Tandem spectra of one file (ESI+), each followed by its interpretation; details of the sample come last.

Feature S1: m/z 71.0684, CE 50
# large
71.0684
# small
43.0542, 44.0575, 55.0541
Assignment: Ion formula C4H8N+; adduct and structure open. The selected precursor is its M+1 isotope peak. It comes off at 7.1 min.

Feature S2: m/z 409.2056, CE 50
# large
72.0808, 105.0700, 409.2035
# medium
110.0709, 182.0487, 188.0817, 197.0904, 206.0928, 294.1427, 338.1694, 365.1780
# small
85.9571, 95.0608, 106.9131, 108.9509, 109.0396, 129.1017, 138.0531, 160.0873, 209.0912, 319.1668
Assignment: Ion C17H30N4NaO6+, likely [M+Na]+ of C17H30N4O6; structure open. Confidence 0.89. It comes off at 7.1 min.
Annotated peaks: 409.2035 precursor; 338.1694 C14H25N3NaO5+ (C3H5NO lost); 294.1427 C12H21N3NaO4+ (C5H9NO2 lost); 209.0912 C10H13N2O3+; 206.0928 C10H12N3O2+; 197.0904 C7H14N2NaO3+; 188.0817 C10H10N3O+; 160.0873 C9H10N3+; 138.0531 C5H9NNaO2+; 129.1017 C6H13N2O+; 110.0709 C5H8N3+; 109.0396 C5H5N2O+; 105.0700 C8H9+; 95.0608 C5H7N2+; 72.0808 C4H10N+

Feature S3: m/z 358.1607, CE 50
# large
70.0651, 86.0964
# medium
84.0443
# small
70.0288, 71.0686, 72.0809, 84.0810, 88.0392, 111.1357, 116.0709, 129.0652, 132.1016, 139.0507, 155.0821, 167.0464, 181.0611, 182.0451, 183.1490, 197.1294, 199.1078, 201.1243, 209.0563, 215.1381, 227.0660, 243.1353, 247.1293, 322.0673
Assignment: Ion C15H24N3O7+, likely [M+H]+ of C15H23N3O7; structure open. Confidence 0.88. It comes off at 7.2 min.
Annotated peaks: 209.0563 C9H9N2O4+ (C6H15NO3 lost); 199.1078 C9H15N2O3+ (C6H9NO4 lost); 183.1490 C10H19N2O+ (C5H5NO6 lost); 181.0611 C8H9N2O3+ (C7H15NO4 lost); 139.0507 C6H7N2O2+; 132.1016 C6H14NO2+; 116.0709 C5H10NO2+; 86.0964 C5H12N+; 84.0810 C5H10N+; 84.0443 C4H6NO+; 70.0651 C4H8N+; 70.0288 C3H4NO+
Possible structures for C15H23N3O7 [M+H]+ (probability): CCC(C)C(NC(=O)C(CC(=O)O)NC(=O)C1CCC(=O)N1)C(=O)O (in silico) (0.14); something else (0.86)

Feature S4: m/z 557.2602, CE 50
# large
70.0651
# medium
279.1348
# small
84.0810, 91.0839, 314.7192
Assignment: Tentative composition C28H37N4O8+. Class: Carboxylic acids and derivatives. Confidence 0.82. It comes off at 7.2 min.
Annotated peaks: 279.1348 C14H19N2O4+; 84.0810 C5H10N+; 70.0651 C4H8N+
Possible structures for C14H18N2O4 [2M+H]+ (probability): prolyltyrosine, O=C(O)C(Cc1ccc(O)cc1)NC(=O)C1CCCN1 (0.30); tyrosyl-proline, NC(Cc1ccc(O)cc1)C(=O)N1CCCC1C(=O)O (0.04); something else (0.66)

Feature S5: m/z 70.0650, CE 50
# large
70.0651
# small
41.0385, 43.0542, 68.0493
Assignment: Ion formula C4H8N+; adduct and structure open. Confidence 0.99. It comes off at 7.1 min.
Annotated peaks: 70.0651 precursor; 43.0542 C3H7+ (HCN lost); 41.0385 C3H5+ (CH3N lost)

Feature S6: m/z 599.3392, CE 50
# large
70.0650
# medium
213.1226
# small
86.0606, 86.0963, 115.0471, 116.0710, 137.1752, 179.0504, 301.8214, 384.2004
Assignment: Low-mass fragments fit 116.0710 C5H10NO2+, 86.0963 C5H12N+, 70.0650 C4H8N+. Commonly read as 70.0650 (proline immonium), though other structures fit. No formula scored well. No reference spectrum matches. It comes off at 7.1 min.

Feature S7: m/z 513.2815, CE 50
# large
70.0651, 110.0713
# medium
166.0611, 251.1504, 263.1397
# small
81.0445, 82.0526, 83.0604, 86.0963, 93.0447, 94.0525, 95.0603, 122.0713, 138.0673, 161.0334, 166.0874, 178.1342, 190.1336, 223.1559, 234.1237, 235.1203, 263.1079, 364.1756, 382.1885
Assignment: [M+H]+ of C26H36N6O5; a weak lead is Angiotensin I/II (5-8), CCC(C)C(N)C(=O)NC(Cc1cnc[nH]1)C(=O)N1CCCC1C(=O)NC(Cc1ccccc1)C(=O)O or something close to it. Confidence 0.55. It comes off at 7.2 min.
Annotated peaks: 263.1397 C14H19N2O3+; 251.1504 C12H19N4O2+; 234.1237 C12H16N3O2+; 223.1559 C11H19N4O+; 178.1342 C10H16N3+; 166.0611 C7H8N3O2+; 110.0713 C5H8N3+; 95.0603 C5H7N2+; 93.0447 C5H5N2+; 86.0963 C5H12N+; 83.0604 C4H7N2+; 70.0651 C4H8N+
Possible structures for C26H36N6O5 [M+H]+ (probability): Angiotensin I/II (5-8), CCC(C)C(N)C(=O)NC(Cc1cnc[nH]1)C(=O)N1CCCC1C(=O)NC(Cc1ccccc1)C(=O)O (0.55); CC(C)CC(N)C(=O)NC(Cc1cnc[nH]1)C(=O)N1CCCC1C(=O)NC(Cc1ccccc1)C(=O)O (in silico) (0.05); something else (0.40)

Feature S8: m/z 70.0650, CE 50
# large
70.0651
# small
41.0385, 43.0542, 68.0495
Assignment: Ion formula C4H8N+; adduct and structure open. Confidence 0.99. It comes off at 7.2 min.
Annotated peaks: 70.0651 precursor; 43.0542 C3H7+ (HCN lost); 41.0385 C3H5+ (CH3N lost)

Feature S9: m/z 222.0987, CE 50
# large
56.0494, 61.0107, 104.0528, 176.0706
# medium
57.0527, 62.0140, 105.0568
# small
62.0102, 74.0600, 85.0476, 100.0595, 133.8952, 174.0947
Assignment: Ion C8H17N2O3S+, likely [M+H]+ of C8H16N2O3S; structure open. The selected precursor is its M+1 isotope peak. Confidence 0.93. It comes off at 7.1 min.

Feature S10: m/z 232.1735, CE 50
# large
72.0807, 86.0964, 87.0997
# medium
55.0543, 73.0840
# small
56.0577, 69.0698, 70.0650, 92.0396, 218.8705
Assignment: [M+H]+ of C11H22N2O3; a weak lead is ValylIsoleucine, CCC(C)C(NC(=O)C(N)C(C)C)C(=O)O or something close to it. The selected precursor is its M+1 isotope peak. Confidence 0.51. It comes off at 7.2 min.

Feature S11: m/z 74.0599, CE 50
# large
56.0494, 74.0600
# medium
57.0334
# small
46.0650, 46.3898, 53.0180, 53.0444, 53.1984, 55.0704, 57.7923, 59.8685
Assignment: Ion C3H8NO+, likely [M+H]+ of C3H7NO; structure open. Confidence 0.89. It comes off at 7.2 min.
Annotated peaks: 74.0600 precursor; 57.0334 C3H5O+ (NH3 lost); 56.0494 C3H6N+ (H2O lost); 46.0650 C2H8N+ (CO lost)
Possible structures for C3H7NO [M+H]+ (probability): Aminoacetone, CC(=O)CN (0.39); Propanamide, CCC(N)=O (0.09); 2-aminoprop-2-en-1-ol, C=C(N)CO (0.03); something else (0.49)

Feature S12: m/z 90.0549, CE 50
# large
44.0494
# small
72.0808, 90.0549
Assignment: [M+H]+ of C3H7NO2; best candidate, uncertain: Alanine, CC(N)C(=O)O. Class: Carboxylic acids and derivatives. Confidence 0.51. It comes off at 7.1 min.
Annotated peaks: 90.0549 precursor; 44.0494 C2H6N+ (CH2O2 lost)
Possible structures for C3H7NO2 [M+H]+ (probability): Alanine, CC(N)C(=O)O (0.51); Sarcosine, CNCC(=O)O (0.13); something else (0.36)

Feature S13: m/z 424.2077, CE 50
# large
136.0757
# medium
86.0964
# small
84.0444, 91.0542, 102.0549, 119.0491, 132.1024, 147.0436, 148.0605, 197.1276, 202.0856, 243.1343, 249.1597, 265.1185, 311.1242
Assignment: [M+H]+ of C20H29N3O7; a weak lead is Tyr-Ile-Glu, CCC(C)C(NC(=O)C(N)Cc1ccc(O)cc1)C(=O)NC(CCC(=O)O)C(=O)O or something close to it. Class: Polypeptides. Confidence 0.53. It comes off at 7.1 min.
Annotated peaks: 265.1185 C13H17N2O4+ (C7H13NO3 lost); 249.1597 C14H21N2O2+ (C6H9NO5 lost); 243.1343 C11H19N2O4+ (C9H11NO3 lost); 136.0757 C8H10NO+; 119.0491 C8H7O+; 102.0549 C4H8NO2+; 91.0542 C7H7+; 86.0964 C5H12N+; 84.0444 C4H6NO+
Possible structures for C20H29N3O7 [M+H]+ (probability): Tyr-Leu-Glu, CC(C)CC(NC(=O)C(N)Cc1ccc(O)cc1)C(=O)NC(CCC(=O)O)C(=O)O (0.30); Tyr-Ile-Glu, CCC(C)C(NC(=O)C(N)Cc1ccc(O)cc1)C(=O)NC(CCC(=O)O)C(=O)O (0.05); Tyr-Glu-Leu, CC(C)CC(NC(=O)C(CCC(=O)O)NC(=O)C(N)Cc1ccc(O)cc1)C(=O)O (0.03); something else (0.62)

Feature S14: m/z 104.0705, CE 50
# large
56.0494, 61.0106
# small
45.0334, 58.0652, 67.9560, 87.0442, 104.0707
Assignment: Ion C4H10NO2+, likely [M+H]+ of C4H9NO2; structure open. Some main peaks are unassigned, so the spectrum may be mixed. The spectrum may be mixed. It comes off at 7.2 min.

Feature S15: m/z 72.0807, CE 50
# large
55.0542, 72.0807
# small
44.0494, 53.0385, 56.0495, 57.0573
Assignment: Ion formula C4H10N+; adduct and structure open. May be an in-source fragment. Confidence 1.00. It comes off at 7.1 min.
Annotated peaks: 72.0807 precursor; 55.0542 C4H7+ (NH3 lost)

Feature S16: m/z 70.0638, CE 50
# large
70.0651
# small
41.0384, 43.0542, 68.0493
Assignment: Tentative composition C4H8N+. Confidence 0.88. It comes off at 7.2 min.
Annotated peaks: 70.0651 precursor; 43.0542 C3H7+ (HCN lost); 41.0384 C3H5+ (CH3N lost)

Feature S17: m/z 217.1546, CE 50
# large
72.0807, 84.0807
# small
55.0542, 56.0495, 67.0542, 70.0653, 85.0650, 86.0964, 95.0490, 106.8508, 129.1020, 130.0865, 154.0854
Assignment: Ion C10H21N2O3+, likely [M+H]+ of C10H20N2O3; structure open. Confidence 0.84. The spectrum may be mixed. It comes off at 7.1 min.
Annotated peaks: 130.0865 C6H12NO2+ (C4H9NO lost); 129.1020 C6H13N2O+ (C4H8O2 lost); 85.0650 C5H9O+ (C5H12N2O2 lost); 84.0807 C5H10N+ (C5H11NO3 lost); 72.0807 C4H10N+ (C6H11NO3 lost); 70.0653 C4H8N+ (C6H13NO3 lost); 55.0542 C4H7+ (C6H14N2O3 lost)
Possible structures for C10H20N2O3 [M+H]+ (probability): Valylvaline, CC(C)C(N)C(=O)NC(C(=O)O)C(C)C (0.12); something else (0.88)

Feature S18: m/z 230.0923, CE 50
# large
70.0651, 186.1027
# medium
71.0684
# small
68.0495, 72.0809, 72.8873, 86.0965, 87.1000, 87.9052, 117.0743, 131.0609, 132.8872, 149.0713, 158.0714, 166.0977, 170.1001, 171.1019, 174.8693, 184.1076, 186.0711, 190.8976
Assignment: Tentative composition C12H12N3O2+. Confidence 0.55. The spectrum may be mixed. It comes off at 7.1 min.
Annotated peaks: 186.1027 C11H12N3+ (CO2 lost); 158.0714 C9H8N3+ (C3H4O2 lost); 149.0713 C8H9N2O+ (C4H3NO lost); 70.0651 C4H8N+ (C8H4N2O2 lost)

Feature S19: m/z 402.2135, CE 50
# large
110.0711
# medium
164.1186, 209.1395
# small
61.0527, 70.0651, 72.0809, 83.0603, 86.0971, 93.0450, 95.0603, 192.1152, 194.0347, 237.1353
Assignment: [M+H]+ of C20H27N5O4; probably CC(C)C(NC(=O)C(N)Cc1cnc[nH]1)C(=O)NC(Cc1ccccc1)C(=O)O or a near isomer. Confidence 0.76. It comes off at 7.1 min.
Annotated peaks: 237.1353 C11H17N4O2+ (C9H11NO2 lost); 209.1395 C10H17N4O+ (C10H11NO3 lost); 164.1186 C9H14N3+; 110.0711 C5H8N3+; 95.0603 C5H7N2+; 93.0450 C5H5N2+; 86.0971 C5H12N+; 83.0603 C4H7N2+; 72.0809 C4H10N+; 70.0651 C4H8N+
Possible structures for C20H27N5O4 [M+H]+ (probability): CC(C)C(NC(=O)C(N)Cc1cnc[nH]1)C(=O)NC(Cc1ccccc1)C(=O)O (0.76); something else (0.24)

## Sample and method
MS platform: Thermo Orbitrap Exploris 240
Sample: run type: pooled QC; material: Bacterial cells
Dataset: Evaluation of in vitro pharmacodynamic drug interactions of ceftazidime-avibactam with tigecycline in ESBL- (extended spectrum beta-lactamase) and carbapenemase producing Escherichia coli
